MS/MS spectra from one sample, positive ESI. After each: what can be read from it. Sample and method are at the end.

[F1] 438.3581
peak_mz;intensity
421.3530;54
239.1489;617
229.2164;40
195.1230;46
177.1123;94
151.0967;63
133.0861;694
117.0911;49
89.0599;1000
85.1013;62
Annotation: Best ion formula, uncertain: C26H48NO4+. (p = 0.67). RT = 666 s.
Peaks:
  85.1013: C6H13+
  117.0911: C6H13O2+
  151.0967: C6H15O4+

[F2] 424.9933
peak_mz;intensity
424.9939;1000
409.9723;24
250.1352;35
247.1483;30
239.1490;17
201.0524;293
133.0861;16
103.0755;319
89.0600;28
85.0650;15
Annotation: Fragments with one fitting formula: 103.0755 C5H11O2+, 89.0600 C4H9O2+. Tentative formulas, best first: C15H14KO10S+ (score 0.18, explains 73%). RT = 673 s

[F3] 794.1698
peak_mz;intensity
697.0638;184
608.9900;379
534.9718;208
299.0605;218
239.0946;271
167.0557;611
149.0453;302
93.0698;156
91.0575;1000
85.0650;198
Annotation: Fragments with one fitting formula: 93.0698 C7H9+, 85.0650 C5H9O+. RT = 670 s

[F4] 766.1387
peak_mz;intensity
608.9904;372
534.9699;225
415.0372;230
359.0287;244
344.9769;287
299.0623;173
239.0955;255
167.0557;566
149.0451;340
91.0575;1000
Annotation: Likely siloxane background ion. (p = 0.95). RT = 669 s

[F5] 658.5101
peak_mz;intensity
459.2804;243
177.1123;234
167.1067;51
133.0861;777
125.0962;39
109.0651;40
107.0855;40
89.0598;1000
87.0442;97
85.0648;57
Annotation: Ion C33H72NO11+, likely [M+NH4]+ of C33H68O11; structure open. Class: Organooxygen compounds. (p = 0.75). RT = 665 s.
Chance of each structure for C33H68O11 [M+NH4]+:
  C13-Alcohol-10-ethoxylate, CCCCCCCCCCCCCOCCOCCOCCOCCOCCOCCOCCOCCOCCOCCO (0.22)
  CCCCCCCCCCCC(C)OCCOCCOCCOCCOCCOCCOCCOCCOCCOCCO (0.20)
  CC(C)CCCCCCCCCCOCCOCCOCCOCCOCCOCCOCCOCCOCCOCCO (0.05)
  not listed (0.53)
Peaks:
  85.0648: C5H9O+
  87.0442: C4H7O2+
  89.0598: C4H9O2+
  107.0855: C8H11+
  177.1123: C8H17O4+
  459.2804: C20H43O11+

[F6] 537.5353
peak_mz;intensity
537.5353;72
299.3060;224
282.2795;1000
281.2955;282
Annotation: [M+H]+ of C34H68N2O2; probably N-[2-(hexadecanoylamino)ethyl]hexadecanamide, CCCCCCCCCCCCCCCC(=O)NCCNC(=O)CCCCCCCCCCCCCCC or a near isomer. Class: Fatty Acyls. (p = 0.73). RT = 671 s.
Chance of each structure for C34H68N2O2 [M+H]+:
  N-[2-(hexadecanoylamino)ethyl]hexadecanamide, CCCCCCCCCCCCCCCC(=O)NCCNC(=O)CCCCCCCCCCCCCCC (0.73)
  2-hexyl-N-[2-(2-hexyldecanoylamino)ethyl]decanamide, CCCCCCCCC(CCCCCC)C(=O)NCCNC(=O)C(CCCCCC)CCCCCCCC (0.04)
  not listed (0.23)
Peaks:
  281.2955: C18H37N2+
  282.2795: C18H36NO+
  299.3060: C18H39N2O+
  537.5353: precursor

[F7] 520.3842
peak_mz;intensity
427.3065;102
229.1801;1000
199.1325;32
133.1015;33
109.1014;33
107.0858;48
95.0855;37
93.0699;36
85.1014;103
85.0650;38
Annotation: Ion C27H54NO8+, likely [M+NH4]+ of C27H50O8; structure open. (p = 0.81). RT = 671 s.
Peaks:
  85.1014: C6H13+
  107.0858: C8H11+
  229.1801: C13H25O3+
  427.3065: C24H43O6+ (C3H11NO2 lost)

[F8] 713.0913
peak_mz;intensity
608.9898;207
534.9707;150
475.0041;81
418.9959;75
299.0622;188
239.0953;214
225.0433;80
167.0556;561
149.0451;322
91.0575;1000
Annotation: Likely siloxane background ion. (p = 0.95). RT = 668 s

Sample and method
Source given for the study: environmental samples
Mass spectrometer: Q Exactive
Preparation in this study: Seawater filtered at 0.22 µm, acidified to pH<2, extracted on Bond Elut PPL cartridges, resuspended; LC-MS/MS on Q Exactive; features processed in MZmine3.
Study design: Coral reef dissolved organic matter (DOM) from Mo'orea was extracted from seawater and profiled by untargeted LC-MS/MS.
Method: Q Exactive LC-MS/MS, PPL extract
Material: seawater DOM (PPL extract)
Setting: coral reef, Mo'orea
Study: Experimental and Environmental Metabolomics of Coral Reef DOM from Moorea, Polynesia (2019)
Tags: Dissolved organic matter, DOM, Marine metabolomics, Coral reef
